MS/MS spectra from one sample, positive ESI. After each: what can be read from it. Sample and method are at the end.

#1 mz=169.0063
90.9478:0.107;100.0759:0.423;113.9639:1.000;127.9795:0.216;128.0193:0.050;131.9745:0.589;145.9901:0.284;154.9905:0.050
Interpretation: Reads as iron adduct ion (FeC5H9N2O+). (p = 0.93). tR 45 s.

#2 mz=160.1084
86.0603:0.076 C4H8NO+;90.9479:0.098;101.0599:1.000 C5H9O2+;113.9639:0.610;118.0864:0.082 C5H12NO2+;128.0820:0.041 C5H10N3O+;131.9745:0.319;141.9587:0.040;160.1084:0.537 C6H14N3O2+ (precursor)
Interpretation: Best ion formula, uncertain: C6H14N3O2+. This spectrum alone may not be enough to confirm it. (p = 0.77). tR 69 s.
Chance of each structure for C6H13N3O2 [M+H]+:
- Guanidinobutyric acid methyl ester, COC(=O)CCCNC(=N)N: 0.27
- delta-guanidinovaleric acid, N=C(N)NCCCCC(=O)O: 0.05
- none of these: 0.68

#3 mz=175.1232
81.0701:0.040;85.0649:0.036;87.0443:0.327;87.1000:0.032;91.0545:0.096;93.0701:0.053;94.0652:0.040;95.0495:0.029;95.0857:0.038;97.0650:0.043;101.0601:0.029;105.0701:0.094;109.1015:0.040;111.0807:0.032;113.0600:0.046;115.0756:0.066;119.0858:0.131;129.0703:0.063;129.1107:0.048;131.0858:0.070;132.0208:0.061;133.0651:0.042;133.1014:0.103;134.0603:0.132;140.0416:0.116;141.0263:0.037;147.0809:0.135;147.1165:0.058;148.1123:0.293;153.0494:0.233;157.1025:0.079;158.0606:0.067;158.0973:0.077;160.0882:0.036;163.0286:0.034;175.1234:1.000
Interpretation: Composition C11H15N2+; not identified further. tR 227 s.

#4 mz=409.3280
84.0810:0.089 C5H10N+;89.0599:0.054 C4H9O2+;142.1230:0.186 C8H16NO+;160.1336:0.583 C8H18NO2+;200.1641:0.044 C11H22NO2+;218.1756:1.000 C11H24NO3+;276.2176:0.377 C14H30NO4+;409.3274:0.382 C20H45N2O6+ (precursor)
Interpretation: Ion C20H45N2O6+, likely [M+H]+ of C20H44N2O6; structure open. (p = 0.81). tR 163 s.
Chance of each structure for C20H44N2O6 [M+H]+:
- CC(O)COC(C)CN(CCN(CC(C)O)CC(C)OCC(C)O)CC(C)O (in silico): 0.10
- none of these: 0.90

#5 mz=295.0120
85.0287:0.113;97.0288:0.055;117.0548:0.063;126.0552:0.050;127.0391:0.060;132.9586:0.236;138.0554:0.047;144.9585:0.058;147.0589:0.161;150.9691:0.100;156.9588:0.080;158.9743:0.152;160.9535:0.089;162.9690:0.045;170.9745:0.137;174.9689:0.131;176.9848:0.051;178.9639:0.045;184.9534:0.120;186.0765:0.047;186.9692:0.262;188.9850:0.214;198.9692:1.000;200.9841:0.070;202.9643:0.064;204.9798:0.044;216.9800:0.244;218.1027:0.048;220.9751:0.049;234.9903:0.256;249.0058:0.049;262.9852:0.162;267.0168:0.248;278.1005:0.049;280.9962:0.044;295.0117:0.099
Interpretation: Reads as inorganic or metal-containing ion. (p = 0.80). tR 52 s.

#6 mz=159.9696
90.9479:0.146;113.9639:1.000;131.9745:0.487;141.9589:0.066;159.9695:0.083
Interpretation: Reads as inorganic or metal-containing ion. (p = 0.80). tR 50 s.

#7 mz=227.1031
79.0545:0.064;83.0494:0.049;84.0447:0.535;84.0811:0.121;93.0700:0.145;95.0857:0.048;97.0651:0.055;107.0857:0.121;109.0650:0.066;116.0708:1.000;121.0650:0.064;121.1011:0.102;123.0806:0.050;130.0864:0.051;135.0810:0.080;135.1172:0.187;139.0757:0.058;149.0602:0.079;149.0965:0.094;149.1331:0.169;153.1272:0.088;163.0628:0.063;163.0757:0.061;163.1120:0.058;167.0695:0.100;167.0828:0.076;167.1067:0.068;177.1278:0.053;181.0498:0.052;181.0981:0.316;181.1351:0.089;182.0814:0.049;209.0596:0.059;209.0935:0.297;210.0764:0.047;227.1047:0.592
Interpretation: Losses from the precursor: H2O to 209.0935, CH2O2 to 181.0981. Fragments with one fitting formula: 163.1120 C11H15O+, 149.0965 C10H13O+, 139.0757 C8H11O2+, 135.1172 C10H15+, 135.0810 C9H11O+, 130.0864 C6H12NO2+, 121.1011 C9H13+, 121.0650 C8H9O+, 116.0708 C5H10NO2+, 109.0650 C7H9O+, 107.0857 C8H11+, 97.0651 C6H9O+, 93.0700 C7H9+, 84.0811 C5H10N+, 84.0447 C4H6NO+, 79.0545 C6H7+. Commonly read as 84.0447 (glutamate or glutamine fragment), though other structures fit. No formula scored well. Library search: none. tR 94 s.

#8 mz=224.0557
113.9639:0.263;131.9745:0.125;132.0810:0.052;141.9589:0.173;159.9695:0.246;162.0553:1.000 C9H8NO2+;178.0864:0.078;206.0809:0.041;206.1174:0.053
Interpretation: Best ion formula, uncertain: C10H10NO5+. (p = 0.58). tR 89 s.

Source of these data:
Source given for the study: environmental samples
MS platform: Q Exactive
Study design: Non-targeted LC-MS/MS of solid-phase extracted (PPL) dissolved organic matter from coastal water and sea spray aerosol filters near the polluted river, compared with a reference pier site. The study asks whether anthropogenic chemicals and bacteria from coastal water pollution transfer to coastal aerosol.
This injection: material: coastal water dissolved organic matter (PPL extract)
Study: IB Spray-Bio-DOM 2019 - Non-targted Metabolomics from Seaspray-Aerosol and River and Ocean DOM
Keywords: Sea Spray, Aerosol, DOM, Xenobiotics, Non-Targetd Metabolomics
